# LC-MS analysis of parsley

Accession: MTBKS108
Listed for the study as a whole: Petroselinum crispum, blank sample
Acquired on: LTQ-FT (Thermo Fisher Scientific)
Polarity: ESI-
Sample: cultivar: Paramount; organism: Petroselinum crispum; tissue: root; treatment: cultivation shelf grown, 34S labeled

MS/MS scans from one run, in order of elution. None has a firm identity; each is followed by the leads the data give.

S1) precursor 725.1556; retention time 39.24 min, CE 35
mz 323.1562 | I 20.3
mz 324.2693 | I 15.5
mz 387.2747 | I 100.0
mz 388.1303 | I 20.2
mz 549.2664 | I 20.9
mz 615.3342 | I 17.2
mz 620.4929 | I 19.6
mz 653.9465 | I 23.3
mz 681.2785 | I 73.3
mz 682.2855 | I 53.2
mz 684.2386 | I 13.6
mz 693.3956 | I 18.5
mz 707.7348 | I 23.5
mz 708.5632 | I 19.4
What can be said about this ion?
Tentative composition C31H33O20-. A better scan would help confirm this. Much of the strong signal is not assigned to this ion.

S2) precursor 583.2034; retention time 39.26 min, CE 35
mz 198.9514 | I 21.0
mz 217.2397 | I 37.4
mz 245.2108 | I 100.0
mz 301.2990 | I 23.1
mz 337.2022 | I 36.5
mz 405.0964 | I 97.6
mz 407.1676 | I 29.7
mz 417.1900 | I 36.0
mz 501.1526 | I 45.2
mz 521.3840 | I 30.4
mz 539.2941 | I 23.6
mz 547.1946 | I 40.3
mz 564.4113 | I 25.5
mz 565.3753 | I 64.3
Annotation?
Tentative composition C27H35O14-. A better scan would help confirm this. Much of the strong signal is not assigned to this ion.

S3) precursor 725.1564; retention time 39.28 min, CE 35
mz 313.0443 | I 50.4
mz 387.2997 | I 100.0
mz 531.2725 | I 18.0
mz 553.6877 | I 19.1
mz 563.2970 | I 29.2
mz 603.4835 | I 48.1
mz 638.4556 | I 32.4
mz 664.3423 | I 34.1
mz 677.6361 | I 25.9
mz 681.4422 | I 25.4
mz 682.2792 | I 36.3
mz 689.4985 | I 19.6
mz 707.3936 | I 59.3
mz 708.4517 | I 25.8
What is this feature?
Tentative composition C31H33O20-. A better scan would help confirm this. Much of the strong signal is not assigned to this ion.

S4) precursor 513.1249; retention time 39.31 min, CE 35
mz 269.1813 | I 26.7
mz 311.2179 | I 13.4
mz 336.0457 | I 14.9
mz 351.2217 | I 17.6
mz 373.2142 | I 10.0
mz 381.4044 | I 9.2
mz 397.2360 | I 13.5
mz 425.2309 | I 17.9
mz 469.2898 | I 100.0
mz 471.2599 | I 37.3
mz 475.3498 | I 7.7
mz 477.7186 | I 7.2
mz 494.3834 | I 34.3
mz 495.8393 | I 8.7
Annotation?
Tentative composition C22H25O14-. Another ion of the same compound would help confirm this. Much of the strong signal is not assigned to this ion.

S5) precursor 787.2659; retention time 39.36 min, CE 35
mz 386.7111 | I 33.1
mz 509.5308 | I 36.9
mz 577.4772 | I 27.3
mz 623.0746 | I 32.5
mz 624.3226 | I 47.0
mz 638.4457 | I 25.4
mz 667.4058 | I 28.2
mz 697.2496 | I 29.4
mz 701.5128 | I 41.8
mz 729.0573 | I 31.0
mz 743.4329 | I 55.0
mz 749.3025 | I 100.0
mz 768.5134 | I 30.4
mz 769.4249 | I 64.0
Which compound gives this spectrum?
Tentative composition C35H47O20-. Much of the strong signal is not assigned to this ion.

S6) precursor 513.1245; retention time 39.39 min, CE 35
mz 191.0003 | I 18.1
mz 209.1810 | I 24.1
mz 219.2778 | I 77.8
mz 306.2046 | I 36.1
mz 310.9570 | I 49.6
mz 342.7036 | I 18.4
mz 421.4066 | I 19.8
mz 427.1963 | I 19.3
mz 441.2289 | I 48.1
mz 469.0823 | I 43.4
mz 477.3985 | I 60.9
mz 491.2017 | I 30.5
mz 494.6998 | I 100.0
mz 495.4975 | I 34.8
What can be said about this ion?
Tentative composition C22H25O14-. Much of the strong signal is not assigned to this ion.

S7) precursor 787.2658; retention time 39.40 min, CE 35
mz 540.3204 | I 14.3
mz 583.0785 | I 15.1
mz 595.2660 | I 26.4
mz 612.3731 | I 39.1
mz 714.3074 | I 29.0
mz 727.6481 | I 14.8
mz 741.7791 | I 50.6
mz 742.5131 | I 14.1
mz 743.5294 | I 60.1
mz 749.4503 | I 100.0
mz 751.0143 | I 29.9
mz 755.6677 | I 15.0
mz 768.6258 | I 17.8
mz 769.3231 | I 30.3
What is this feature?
Tentative composition C35H47O20-. Much of the strong signal is not assigned to this ion.

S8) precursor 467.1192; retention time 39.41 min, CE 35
mz 305.1029 | I 100.0 | ann C16H17O6-
mz 425.1632 | I 2.0
What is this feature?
Tentative composition C21H23O12-. A better scan would help confirm this.

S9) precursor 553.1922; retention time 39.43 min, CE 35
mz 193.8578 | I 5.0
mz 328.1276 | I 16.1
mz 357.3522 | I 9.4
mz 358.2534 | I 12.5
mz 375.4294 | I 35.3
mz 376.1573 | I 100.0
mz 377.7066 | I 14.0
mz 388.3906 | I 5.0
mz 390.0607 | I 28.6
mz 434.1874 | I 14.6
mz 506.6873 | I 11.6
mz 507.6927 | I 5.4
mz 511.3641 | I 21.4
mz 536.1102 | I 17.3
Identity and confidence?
Ion formula C26H33O13-; adduct and structure open. A better scan would help confirm this. Much of the strong signal is not assigned to this ion.

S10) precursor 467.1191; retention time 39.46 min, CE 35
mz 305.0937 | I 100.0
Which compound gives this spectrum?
Tentative composition C21H23O12-. A better scan would help confirm this. Much of the strong signal is not assigned to this ion.

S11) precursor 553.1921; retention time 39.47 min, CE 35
mz 194.1383 | I 5.7
mz 328.2324 | I 9.4
mz 358.2401 | I 7.4
mz 375.0311 | I 37.6
mz 376.1665 | I 100.0 | ann C24H24O4-•
mz 390.1860 | I 5.3
mz 392.3641 | I 6.2
mz 415.2725 | I 7.0
mz 416.0106 | I 3.3
mz 467.3589 | I 4.7
mz 508.4004 | I 4.0
mz 510.1700 | I 4.1
mz 518.6760 | I 4.1
mz 536.2132 | I 5.1
Best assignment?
Ion formula C26H33O13-; adduct and structure open. A better scan would help confirm this.

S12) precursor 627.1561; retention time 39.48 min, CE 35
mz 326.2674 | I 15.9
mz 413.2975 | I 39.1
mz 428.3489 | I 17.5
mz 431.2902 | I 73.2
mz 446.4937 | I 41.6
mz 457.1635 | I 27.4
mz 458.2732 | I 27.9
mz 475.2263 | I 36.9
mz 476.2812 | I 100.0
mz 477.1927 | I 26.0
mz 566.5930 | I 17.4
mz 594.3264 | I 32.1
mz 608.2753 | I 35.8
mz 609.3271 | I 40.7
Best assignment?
Tentative composition C27H31O17-. Much of the strong signal is not assigned to this ion.

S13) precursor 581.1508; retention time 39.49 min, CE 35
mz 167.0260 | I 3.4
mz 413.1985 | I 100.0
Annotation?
Tentative composition C26H29O15-. Another ion of the same compound would help confirm this.

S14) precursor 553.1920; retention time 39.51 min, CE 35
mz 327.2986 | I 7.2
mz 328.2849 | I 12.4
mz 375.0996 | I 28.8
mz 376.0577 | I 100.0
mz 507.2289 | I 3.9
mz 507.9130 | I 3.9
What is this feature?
Ion formula C26H33O13-; adduct and structure open. A better scan would help confirm this. Much of the strong signal is not assigned to this ion.

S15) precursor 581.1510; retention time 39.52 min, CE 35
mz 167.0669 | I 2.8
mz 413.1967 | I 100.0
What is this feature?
Tentative composition C26H29O15-. Another ion of the same compound would help confirm this.

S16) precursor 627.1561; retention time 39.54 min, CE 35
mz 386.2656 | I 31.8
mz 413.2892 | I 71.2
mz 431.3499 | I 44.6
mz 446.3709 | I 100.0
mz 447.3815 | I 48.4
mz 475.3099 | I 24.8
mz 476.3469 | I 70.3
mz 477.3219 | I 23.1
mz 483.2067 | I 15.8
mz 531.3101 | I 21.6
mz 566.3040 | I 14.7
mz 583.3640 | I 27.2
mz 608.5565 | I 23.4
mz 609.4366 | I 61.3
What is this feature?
Tentative composition C27H31O17-. A better scan would help confirm this. Much of the strong signal is not assigned to this ion.

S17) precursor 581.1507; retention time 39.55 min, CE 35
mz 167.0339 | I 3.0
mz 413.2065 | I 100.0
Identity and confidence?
Tentative composition C26H29O15-. Another ion of the same compound would help confirm this. Much of the strong signal is not assigned to this ion.

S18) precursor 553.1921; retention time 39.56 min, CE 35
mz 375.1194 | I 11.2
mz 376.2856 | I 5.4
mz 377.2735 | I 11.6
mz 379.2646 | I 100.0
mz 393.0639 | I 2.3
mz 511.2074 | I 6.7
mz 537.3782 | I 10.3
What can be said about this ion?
Ion formula C26H33O13-; adduct and structure open. A better scan would help confirm this. Much of the strong signal is not assigned to this ion.

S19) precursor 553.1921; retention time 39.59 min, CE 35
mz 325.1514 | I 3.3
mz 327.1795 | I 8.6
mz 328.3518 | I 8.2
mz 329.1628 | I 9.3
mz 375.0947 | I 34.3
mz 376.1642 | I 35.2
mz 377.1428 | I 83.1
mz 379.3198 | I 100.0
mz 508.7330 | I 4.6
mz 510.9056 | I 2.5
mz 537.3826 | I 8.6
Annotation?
Ion formula C26H33O13-; adduct and structure open. A better scan would help confirm this. Much of the strong signal is not assigned to this ion.

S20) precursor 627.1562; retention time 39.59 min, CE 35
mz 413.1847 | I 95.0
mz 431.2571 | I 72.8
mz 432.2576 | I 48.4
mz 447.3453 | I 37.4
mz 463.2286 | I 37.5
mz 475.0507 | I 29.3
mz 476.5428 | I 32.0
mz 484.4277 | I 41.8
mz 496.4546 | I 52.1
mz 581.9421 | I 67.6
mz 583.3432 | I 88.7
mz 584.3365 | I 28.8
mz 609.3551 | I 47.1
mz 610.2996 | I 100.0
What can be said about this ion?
Tentative composition C27H31O17-. A better scan would help confirm this. Much of the strong signal is not assigned to this ion.

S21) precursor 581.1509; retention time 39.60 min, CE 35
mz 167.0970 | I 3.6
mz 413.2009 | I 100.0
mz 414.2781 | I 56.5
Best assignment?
Tentative composition C26H29O15-. Another ion of the same compound would help confirm this.

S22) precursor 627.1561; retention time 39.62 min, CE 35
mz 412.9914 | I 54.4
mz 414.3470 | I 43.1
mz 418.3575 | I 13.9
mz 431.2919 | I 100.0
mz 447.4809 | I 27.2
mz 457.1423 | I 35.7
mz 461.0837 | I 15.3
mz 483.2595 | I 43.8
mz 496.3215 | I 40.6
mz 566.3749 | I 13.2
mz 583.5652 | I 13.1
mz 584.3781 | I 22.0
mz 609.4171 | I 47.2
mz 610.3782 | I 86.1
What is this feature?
Tentative composition C27H31O17-. Much of the strong signal is not assigned to this ion.

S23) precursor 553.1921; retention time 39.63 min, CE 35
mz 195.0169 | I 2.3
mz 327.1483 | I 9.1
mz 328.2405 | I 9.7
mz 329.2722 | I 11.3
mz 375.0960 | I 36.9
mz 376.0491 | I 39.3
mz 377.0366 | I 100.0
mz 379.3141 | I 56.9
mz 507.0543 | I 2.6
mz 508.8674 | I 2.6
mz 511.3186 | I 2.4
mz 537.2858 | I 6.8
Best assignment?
Ion formula C26H33O13-; adduct and structure open. A better scan would help confirm this.

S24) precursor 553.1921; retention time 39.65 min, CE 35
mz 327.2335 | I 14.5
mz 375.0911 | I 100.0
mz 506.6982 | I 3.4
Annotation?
Ion formula C26H33O13-; adduct and structure open. A better scan would help confirm this.

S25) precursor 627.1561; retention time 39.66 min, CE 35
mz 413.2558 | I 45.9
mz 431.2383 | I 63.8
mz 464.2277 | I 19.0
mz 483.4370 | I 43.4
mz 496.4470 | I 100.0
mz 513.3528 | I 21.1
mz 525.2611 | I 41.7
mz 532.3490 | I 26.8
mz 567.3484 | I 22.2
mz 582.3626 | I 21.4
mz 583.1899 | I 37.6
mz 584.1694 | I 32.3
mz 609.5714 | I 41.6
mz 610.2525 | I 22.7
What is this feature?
Tentative composition C27H31O17-. Much of the strong signal is not assigned to this ion.

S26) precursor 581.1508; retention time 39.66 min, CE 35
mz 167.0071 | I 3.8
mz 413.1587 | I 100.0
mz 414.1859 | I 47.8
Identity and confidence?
Ion formula C26H29O15-; adduct and structure open. A better scan would help confirm this.

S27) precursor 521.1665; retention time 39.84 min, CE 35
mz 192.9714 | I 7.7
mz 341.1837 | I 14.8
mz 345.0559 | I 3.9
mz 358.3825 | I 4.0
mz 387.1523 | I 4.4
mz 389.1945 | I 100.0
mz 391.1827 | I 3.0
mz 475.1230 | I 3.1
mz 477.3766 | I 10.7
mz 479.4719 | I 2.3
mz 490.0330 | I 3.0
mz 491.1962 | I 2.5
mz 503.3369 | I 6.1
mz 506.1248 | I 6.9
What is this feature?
Ion formula C25H29O12-; adduct and structure open. A better scan would help confirm this.

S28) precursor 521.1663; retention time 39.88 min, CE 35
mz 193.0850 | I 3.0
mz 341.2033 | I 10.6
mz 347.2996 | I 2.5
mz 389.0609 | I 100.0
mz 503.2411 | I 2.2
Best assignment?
Ion formula C25H29O12-; adduct and structure open. A better scan would help confirm this. Much of the strong signal is not assigned to this ion.

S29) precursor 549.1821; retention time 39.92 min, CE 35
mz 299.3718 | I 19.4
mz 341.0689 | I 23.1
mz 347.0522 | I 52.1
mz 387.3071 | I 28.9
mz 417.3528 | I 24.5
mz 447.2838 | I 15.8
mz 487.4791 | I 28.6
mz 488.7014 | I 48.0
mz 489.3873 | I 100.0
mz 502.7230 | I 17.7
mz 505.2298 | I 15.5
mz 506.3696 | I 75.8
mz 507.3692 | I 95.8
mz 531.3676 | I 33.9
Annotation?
Tentative composition C23H33O15-. A better scan would help confirm this. Much of the strong signal is not assigned to this ion.
